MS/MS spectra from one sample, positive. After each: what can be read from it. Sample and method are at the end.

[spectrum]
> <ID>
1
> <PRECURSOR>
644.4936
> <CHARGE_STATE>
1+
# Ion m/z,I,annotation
89.0600,100,C4H9O2+
133.0850,64,C6H13O3+
644.4932,59,C32H70NO11+ (precursor)
627.4674,39,C32H67O11+ loss of NH3
177.1124,37,C8H17O4+
628.4697,28,
257.2462,26,C16H33O2+
175.0975,20,
134.0870,12,
99.1164,11,C7H15+
113.1334,11,
161.1168,10,C8H17O3+
71.0841,10,
459.2726,9,
610.8312,8,
322.2629,8,
460.2843,8,
117.0907,8,C6H13O2+
220.9332,7,
90.0637,7,
87.0438,6,C4H7O2+
607.9078,6,
613.3795,6,
258.2544,5,
69.0696,5,C5H9+
283.2610,5,
265.1645,5,C12H25O6+
613.3316,5,
104.1053,4,
169.1895,4,
222.1411,4,
269.2429,4,
213.2171,4,
629.4679,4,
135.0983,4,
-> Likely formula C32H66O11 ([M+NH4]+, ion C32H70NO11+). Class: Organooxygen compounds. tR 20.9 min.
Chance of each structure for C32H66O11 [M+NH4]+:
- CCCCCCCCCCCCOCCOCCOCCOCCOCCOCCOCCOCCOCCOCCO 48%
- CCCCCCCOCCOCCOCCOCCOCCOCCOCCOCCOCCOCCOCCCCC 8%
- CCCCCCOCCOCCOCCOCCOCCOCCOCCOCCOCCOCCOCCCCCC 3%
- none of these 41%

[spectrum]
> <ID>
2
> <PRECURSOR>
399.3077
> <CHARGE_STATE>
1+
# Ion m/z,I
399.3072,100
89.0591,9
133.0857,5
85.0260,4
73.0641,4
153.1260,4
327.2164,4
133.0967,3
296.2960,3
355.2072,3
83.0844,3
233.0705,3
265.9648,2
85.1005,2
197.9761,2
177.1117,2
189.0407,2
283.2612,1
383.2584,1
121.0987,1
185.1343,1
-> Best ion formula, uncertain: C21H44NaO5+. tR 20.9 min.

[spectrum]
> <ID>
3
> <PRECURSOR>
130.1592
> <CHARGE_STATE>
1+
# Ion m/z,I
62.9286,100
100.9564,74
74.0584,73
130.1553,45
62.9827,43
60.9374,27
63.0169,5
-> Best ion formula, uncertain: C8H20N+. Some main peaks are unassigned, so the spectrum may be mixed. tR 20.9 min.

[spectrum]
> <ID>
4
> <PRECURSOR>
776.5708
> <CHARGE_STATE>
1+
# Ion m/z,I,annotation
776.5692,100,C38H82NO14+ (precursor)
89.0596,44,C4H9O2+
177.1115,20,C8H17O4+
133.0869,18,
87.0433,14,C4H7O2+
257.2471,14,C16H33O2+
161.1179,12,C8H17O3+
385.2746,12,C25H37O3+
450.2917,12,
708.4877,11,
392.2850,10,
71.0845,9,C5H11+
258.2498,8,
759.5482,8,C38H79O14+ loss of NH3
265.1654,7,C12H25O6+
73.0649,7,C4H9O+
642.0144,6,
478.3250,6,
346.1902,5,
194.0881,5,
285.2799,5,C18H37O2+
602.4507,5,
457.3261,5,
710.9427,4,
716.9185,4,
149.0867,4,
712.4272,4,
145.1180,4,
436.2751,4,
393.2898,4,
761.5507,4,
160.0357,4,
719.4473,4,
496.3438,4,
515.2563,4,
466.3011,4,
-> [M+NH4]+ of C38H78O14; a weak lead is CCCCCCCCCCCCOCCOCCOCCOCCOCCOCCOCCOCCOCCOCCOCCOCCOCCO or something close to it. tR 20.9 min.
Chance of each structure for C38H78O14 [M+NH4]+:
- CCCCCCCCCCCCOCCOCCOCCOCCOCCOCCOCCOCCOCCOCCOCCOCCOCCO 68%
- none of these 32%

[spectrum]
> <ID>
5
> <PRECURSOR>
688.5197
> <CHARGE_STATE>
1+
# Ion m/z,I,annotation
688.5163,100,C34H74NO12+ (precursor)
133.0857,67,C6H13O3+
89.0593,61,C4H9O2+
671.4957,38,C34H71O12+ loss of NH3
265.1594,33,C19H21O+
503.3028,20,
672.4941,19,
213.2200,15,C14H29O+
71.0858,15,C5H11+
613.8928,14,
652.3850,13,
309.2738,12,
658.0319,12,
178.1167,11,
177.1080,9,
407.3179,9,
217.1173,8,
436.8373,8,
573.4431,8,
353.2117,7,C23H29O3+
416.8438,7,
239.1452,7,
685.0947,7,
239.1227,7,
301.2684,6,
223.1499,6,
265.2153,6,C17H29O2+
627.4696,6,C32H67O11+ loss of C2H7NO
485.2919,5,
643.7260,5,
288.9183,5,
339.1198,5,
634.7048,4,
541.7831,4,
672.2133,4,
257.2477,4,C16H33O2+
-> [M+NH4]+ of C34H70O12; a weak lead is CCCCCCCCCCCCOCCOCCOCCOCCOCCOCCOCCOCCOCCOCCOCCO or something close to it. Class: Organooxygen compounds. tR 21.0 min.
Chance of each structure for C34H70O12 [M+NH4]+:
- CCCCCCCCCCCCOCCOCCOCCOCCOCCOCCOCCOCCOCCOCCOCCO 38%
- CCCCCCCOCCOCCOCCOCCOCCOCCOCCOCCOCCOCCOCCOCCCCC 10%
- CCCCCCCCCOCCOCCOCCOCCOCCOCCOCCOCCOCCOCCOCCOCCC 5%
- CCCCCCOCCOCCOCCOCCOCCOCCOCCOCCOCCOCCOCCOCCCCCC 3%
- none of these 44%

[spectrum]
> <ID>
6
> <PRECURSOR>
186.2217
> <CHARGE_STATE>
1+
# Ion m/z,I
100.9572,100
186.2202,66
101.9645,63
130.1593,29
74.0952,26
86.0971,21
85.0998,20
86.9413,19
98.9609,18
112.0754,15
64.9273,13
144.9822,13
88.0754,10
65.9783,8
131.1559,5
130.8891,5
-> Composition C12H28N+; not identified further. Some main peaks are unassigned, so the spectrum may be mixed. tR 21.0 min.

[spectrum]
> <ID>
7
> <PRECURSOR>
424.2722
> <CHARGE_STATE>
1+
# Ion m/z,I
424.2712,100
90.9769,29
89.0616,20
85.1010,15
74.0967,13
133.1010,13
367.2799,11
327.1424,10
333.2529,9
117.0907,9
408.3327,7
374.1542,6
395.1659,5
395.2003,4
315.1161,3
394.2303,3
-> Low-mass fragments fit 133.1010 C10H13+, 85.1010 C6H13+, 74.0967 C4H12N+. Formula: undetermined. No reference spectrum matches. tR 21.0 min.

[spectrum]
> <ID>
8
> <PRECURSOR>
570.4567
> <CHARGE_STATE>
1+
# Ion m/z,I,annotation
89.0597,100,C4H9O2+
133.0867,83,C6H13O3+
371.2256,44,C16H35O9+ loss of C13H29N
177.1113,31,C8H17O4+
73.0654,30,C4H9O+
553.4282,28,C29H61O9+ loss of NH3
71.0851,17,C5H11+
327.1964,16,
570.4506,15,C29H64NO9+ (precursor)
85.1007,14,C6H13+
221.1367,10,
525.3761,10,
90.9752,9,
372.2308,8,
90.0666,7,
335.2539,7,
281.2463,7,C18H33O2+
325.1581,7,
399.2001,6,
506.4203,6,
117.0890,6,
436.1953,6,
270.2780,6,C17H36NO+
129.0907,6,C7H13O2+
285.1659,6,
270.8129,5,
315.2901,5,
310.1852,5,C13H28NO7+
555.4325,5,
535.3870,4,
-> Likely formula C29H60O9 ([M+NH4]+, ion C29H64NO9+). Class: Organooxygen compounds. tR 21.1 min.
Chance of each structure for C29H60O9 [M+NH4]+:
- CCCCCCCCCCCC(C)OCCOCCOCCOCCOCCOCCOCCOCCO 26%
- CCCCCCCCCCCCCOCCOCCOCCOCCOCCOCCOCCOCCO 14%
- CCCCCCCCCCC(CC)OCCOCCOCCOCCOCCOCCOCCOCCO (in silico) 4%
- CCCCCCC(CCCCCC)OCCOCCOCCOCCOCCOCCOCCOCCO (in silico) 3%
- none of these 53%

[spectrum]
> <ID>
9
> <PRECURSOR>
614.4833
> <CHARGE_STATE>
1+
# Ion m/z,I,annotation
89.0601,100,C4H9O2+
177.1112,59,C8H17O4+
415.2552,52,C18H39O10+ loss of C13H29N
133.0857,48,C6H13O3+
614.4849,36,C31H68NO10+ (precursor)
597.4559,31,C31H65O10+ loss of NH3
546.3510,27,
71.0857,18,C5H11+
560.7006,18,
271.2588,17,
97.1006,16,C7H13+
166.0883,16,
416.2547,16,
309.2767,16,
175.0984,14,C11H13NO+•
227.1231,14,
113.1323,13,C8H17+
60.0812,12,
183.2097,12,C13H27+
219.1203,12,
541.2748,12,
598.4610,12,
461.2583,11,
300.2835,11,
91.0760,11,C4H11O2+
277.1893,10,
509.3962,10,
104.1061,10,
262.0799,10,
301.2128,10,
281.2437,9,
593.8542,9,
221.1357,9,
347.1818,9,
383.1981,9,
556.7636,8,
-> Likely formula C31H64O10 ([M+NH4]+, ion C31H68NO10+). Class: Organooxygen compounds. tR 21.1 min.
Chance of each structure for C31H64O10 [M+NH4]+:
- CCCCCCCCCCCCCOCCOCCOCCOCCOCCOCCOCCOCCOCCO 20%
- none of these 80%

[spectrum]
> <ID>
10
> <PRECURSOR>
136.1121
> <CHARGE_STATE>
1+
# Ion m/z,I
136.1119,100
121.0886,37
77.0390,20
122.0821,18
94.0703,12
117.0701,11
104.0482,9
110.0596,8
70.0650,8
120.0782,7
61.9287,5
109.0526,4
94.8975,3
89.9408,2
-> Composition C9H14N+; not identified further. tR 21.1 min.

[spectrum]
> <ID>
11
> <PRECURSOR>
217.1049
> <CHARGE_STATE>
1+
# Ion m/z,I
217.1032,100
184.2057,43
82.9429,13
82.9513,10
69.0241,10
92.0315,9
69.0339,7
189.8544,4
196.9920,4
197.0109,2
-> Reads as inorganic or metal-containing ion. This scan alone may not settle the call. tR 21.1 min.

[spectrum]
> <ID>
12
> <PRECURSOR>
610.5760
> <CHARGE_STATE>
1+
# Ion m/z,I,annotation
610.5759,100,C38H76NO4+ (precursor)
283.2631,65,C18H35O2+
284.2661,7,
311.2912,6,
-> Best ion formula, uncertain: C38H76NO4+. This scan alone may not settle the call. tR 21.2 min.

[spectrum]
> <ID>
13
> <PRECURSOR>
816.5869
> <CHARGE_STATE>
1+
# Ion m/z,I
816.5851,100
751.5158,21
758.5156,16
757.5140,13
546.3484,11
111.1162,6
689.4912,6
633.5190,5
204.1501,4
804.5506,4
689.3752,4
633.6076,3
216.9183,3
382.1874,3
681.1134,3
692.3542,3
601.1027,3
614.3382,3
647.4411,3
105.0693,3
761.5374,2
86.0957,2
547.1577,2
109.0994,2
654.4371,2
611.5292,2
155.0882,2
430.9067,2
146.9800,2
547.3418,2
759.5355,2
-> Best ion formula, uncertain: C46H84NNaO7P+. tR 21.2 min.

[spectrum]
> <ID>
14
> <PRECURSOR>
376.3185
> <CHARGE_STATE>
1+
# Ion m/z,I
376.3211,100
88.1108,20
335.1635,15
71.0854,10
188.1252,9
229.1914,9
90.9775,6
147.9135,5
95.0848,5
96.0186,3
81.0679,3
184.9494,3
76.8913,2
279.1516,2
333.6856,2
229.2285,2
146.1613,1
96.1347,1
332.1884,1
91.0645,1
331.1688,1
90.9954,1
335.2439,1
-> Low-mass fragments fit 96.0186 C3H2N3O+, 95.0848 C7H11+, 71.0854 C5H11+. Formula: undetermined. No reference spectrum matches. tR 21.3 min.

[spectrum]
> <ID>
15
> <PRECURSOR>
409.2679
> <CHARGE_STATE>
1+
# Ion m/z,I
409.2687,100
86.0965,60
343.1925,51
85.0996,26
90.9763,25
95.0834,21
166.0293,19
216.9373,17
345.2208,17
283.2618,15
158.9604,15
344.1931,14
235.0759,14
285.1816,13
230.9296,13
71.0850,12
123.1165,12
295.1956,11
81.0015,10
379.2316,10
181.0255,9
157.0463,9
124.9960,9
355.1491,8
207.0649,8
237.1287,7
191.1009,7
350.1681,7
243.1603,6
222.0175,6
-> Low-mass fragments fit 123.1165 C9H15+, 86.0965 C5H12N+, 71.0850 C5H11+. Possible markers: 86.0965 (leucine or isoleucine immonium). Formula: undetermined. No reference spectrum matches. tR 21.3 min.

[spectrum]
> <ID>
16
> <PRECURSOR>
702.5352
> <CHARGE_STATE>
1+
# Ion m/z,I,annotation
702.5351,100,C35H76NO12+ (precursor)
89.0600,74,C4H9O2+
133.0861,59,C6H13O3+
686.5100,43,
685.5059,41,C35H73O12+ loss of NH3
177.1116,31,C8H17O4+
117.0912,29,C6H13O2+
271.2601,14,
503.3082,12,C22H47O12+ loss of C13H29N
221.1410,11,C13H19NO2+•
97.1000,10,
71.0862,9,C5H11+
694.4133,9,
271.2805,8,
430.9119,8,
226.9508,8,
356.1522,8,
277.1740,7,
412.8521,6,
533.2982,6,
101.0961,6,C6H13O+
222.0777,6,
579.6805,6,
335.1823,6,
315.2853,5,
673.6680,5,
175.0926,5,
658.3328,5,
688.5081,4,
383.1695,4,
318.1159,4,
278.8934,4,
111.1179,4,
545.3689,4,
281.2464,4,C18H33O2+
127.1488,4,C9H19+
-> [M+NH4]+ of C35H72O12; a weak lead is CCCCCCCCCCCCCOCCOCCOCCOCCOCCOCCOCCOCCOCCOCCOCCO or something close to it. Class: Organooxygen compounds. tR 21.3 min.
Chance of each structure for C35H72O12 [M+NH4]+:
- CCCCCCCCCCCCCOCCOCCOCCOCCOCCOCCOCCOCCOCCOCCOCCO 41%
- CC(C)CCCCCCCCCCOCCOCCOCCOCCOCCOCCOCCOCCOCCOCCOCCO 7%
- none of these 52%

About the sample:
Sample origin: Homo sapiens
Mass spectrometer: 6540 Q-TOF LC/MS
Study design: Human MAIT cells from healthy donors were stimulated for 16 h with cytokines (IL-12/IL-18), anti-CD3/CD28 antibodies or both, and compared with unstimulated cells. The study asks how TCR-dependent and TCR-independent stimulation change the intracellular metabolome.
Run details: time: 16 h; treatment: anti-CD3/CD28 antibodies; material: MAIT cells (CD161+ TCR Va7.2+), intracellular extract
Data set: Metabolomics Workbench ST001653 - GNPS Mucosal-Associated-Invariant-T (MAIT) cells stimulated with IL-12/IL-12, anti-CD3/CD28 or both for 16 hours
